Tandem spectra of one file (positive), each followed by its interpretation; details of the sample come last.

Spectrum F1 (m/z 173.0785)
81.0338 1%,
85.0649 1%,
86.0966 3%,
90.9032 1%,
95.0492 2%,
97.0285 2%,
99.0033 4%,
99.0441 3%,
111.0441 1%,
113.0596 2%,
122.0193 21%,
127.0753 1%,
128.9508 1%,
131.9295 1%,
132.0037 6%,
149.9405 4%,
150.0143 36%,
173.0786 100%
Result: Tentative composition C6H14NaO4+. RT = 59 s

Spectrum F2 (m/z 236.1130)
84.0445 36% C4H6NO+,
98.0600 28% C5H8NO+,
116.0706 13% C5H10NO2+,
118.0500 13% C4H8NO3+,
126.0550 100% C6H8NO2+,
138.0550 100% C7H8NO2+,
141.0549 14% C7H9O3+,
144.0656 39% C6H10NO3+,
158.0814 21% C7H12NO3+,
168.0658 28% C8H10NO3+,
176.0915 14% C7H14NO4+,
186.0762 30% C8H12NO4+,
190.0856 13%,
192.1020 13%,
204.0866 33% C8H14NO5+,
218.0809 15%,
218.1016 19% C9H16NO5+,
218.1210 12%
Result: Likely Methyl 2-acetamido-2-deoxy-glucopyranoside, COC1OC(CO)C(O)C(O)C1NC(C)=O or a close isomer (C9H17NO6, [M+H]+). Likely class: Organooxygen compounds. RT = 57 s

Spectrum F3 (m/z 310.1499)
84.0446 4%,
85.0286 5% C4H5O2+,
87.0443 5% C4H7O2+,
98.0601 12% C5H8NO+,
103.0391 26% C4H7O3+,
116.0708 13% C5H10NO2+,
129.0546 4% C6H9O3+,
130.0863 19% C6H12NO2+,
144.0656 17% C6H10NO3+,
148.0969 39% C6H14NO3+,
158.0813 100% C7H12NO3+,
218.1023 57% C9H16NO5+,
247.1078 4%,
278.1251 6%,
292.0837 5%,
292.1185 5%,
292.1568 4%,
293.1141 9%
Result: C12H24NO8+; most likely C12H23NO8 as [M+H]+. No structure assigned. RT = 60 s.
Structure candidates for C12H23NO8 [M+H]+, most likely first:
  COC1OC(CC2(CO)NCC(O)C2O)C(O)C(O)C1O: 0.07
  COC1OC(CN2CC(O)C(O)C2CO)C(O)C(O)C1O: 0.05
  none of these: 0.88

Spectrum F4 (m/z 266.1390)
103.0390 1% C4H7O3+,
111.0440 1% C6H7O2+,
124.0394 1% C6H6NO2+,
138.0549 1% C7H8NO2+,
142.0500 1% C6H8NO3+,
176.1071 1% C11H14NO+,
178.0863 2% C10H12NO2+,
194.1176 2% C11H16NO2+,
202.0868 1% C12H12NO2+,
206.1172 3% C12H16NO2+,
220.0962 2% C12H14NO3+,
220.1317 2%,
234.1339 1%,
248.0546 1%,
248.0896 4%,
248.1286 3% C14H18NO3+,
249.0891 1%,
266.1396 100% C14H20NO4+ precursor
Result: Tentative composition C14H20NO4+. RT = 61 s

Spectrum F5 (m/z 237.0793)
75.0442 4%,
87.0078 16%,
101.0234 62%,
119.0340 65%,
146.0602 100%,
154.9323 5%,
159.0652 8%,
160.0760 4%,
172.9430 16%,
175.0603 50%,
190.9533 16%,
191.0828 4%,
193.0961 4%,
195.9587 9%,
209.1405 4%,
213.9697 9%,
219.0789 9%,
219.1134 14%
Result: Fragments with one fitting formula: 159.0652 C7H11O4+, 119.0340 C4H7O4+, 101.0234 C4H5O3+, 87.0078 C3H3O3+. RT = 58 s

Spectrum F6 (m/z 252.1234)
111.0440 4% C6H7O2+,
124.0759 7% C7H10NO+,
136.0620 3%,
162.0906 3% C10H12NO+,
180.1024 2% C10H14NO2+,
190.0854 3% C11H12NO2+,
192.1007 3%,
192.1382 5%,
194.1176 2% C11H16NO2+,
206.0811 3% C11H12NO3+,
206.1170 7% C12H16NO2+,
208.0943 2%,
216.1012 2% C13H14NO2+,
220.0964 3% C12H14NO3+,
234.0767 7%,
234.1127 26% C13H16NO3+,
234.1476 6%,
252.1223 100% C13H18NO4+ precursor
Result: C13H18NO4+; most likely C13H17NO4 as [M+H]+. No structure assigned. RT = 67 s

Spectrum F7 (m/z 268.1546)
152.0710 1% C8H10NO2+,
178.0860 1% C10H12NO2+,
194.0815 1% C10H12NO3+,
194.1181 1% C11H16NO2+,
204.0661 1%,
206.0814 1% C11H12NO3+,
208.1326 3% C12H18NO2+,
222.0765 1%,
222.1130 1% C12H16NO3+,
222.1494 1% C13H20NO2+,
223.1083 1%,
232.0603 1%,
232.0978 1%,
250.0675 3%,
250.1062 4%,
250.1435 3% C14H20NO3+,
251.1031 1%,
268.1550 100% C14H22NO4+ precursor
Result: Ion formula C14H22NO4+; adduct and structure open. Another ion of the same compound would help confirm this. RT = 66 s

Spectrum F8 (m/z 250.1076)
84.0445 3% C4H6NO+,
98.0599 3% C5H8NO+,
111.0439 2% C6H7O2+,
124.0758 2% C7H10NO+,
126.0550 7% C6H8NO2+,
138.0550 9% C7H8NO2+,
140.0705 4% C7H10NO2+,
168.0656 3% C8H10NO3+,
182.0813 3% C9H12NO3+,
188.1065 2% C12H14NO+,
190.0860 2% C11H12NO2+,
200.0920 4% C9H14NO4+,
204.1019 6% C12H14NO2+,
206.1169 3% C12H16NO2+,
218.1021 6%,
232.0979 10% C13H14NO3+,
232.1339 2%,
250.1079 100% C13H16NO4+ precursor
Result: C13H16NO4+; most likely C13H15NO4 as [M+H]+. No structure assigned. RT = 60 s

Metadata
Source given for the study: environmental samples
Acquired on: Q Exactive
Material: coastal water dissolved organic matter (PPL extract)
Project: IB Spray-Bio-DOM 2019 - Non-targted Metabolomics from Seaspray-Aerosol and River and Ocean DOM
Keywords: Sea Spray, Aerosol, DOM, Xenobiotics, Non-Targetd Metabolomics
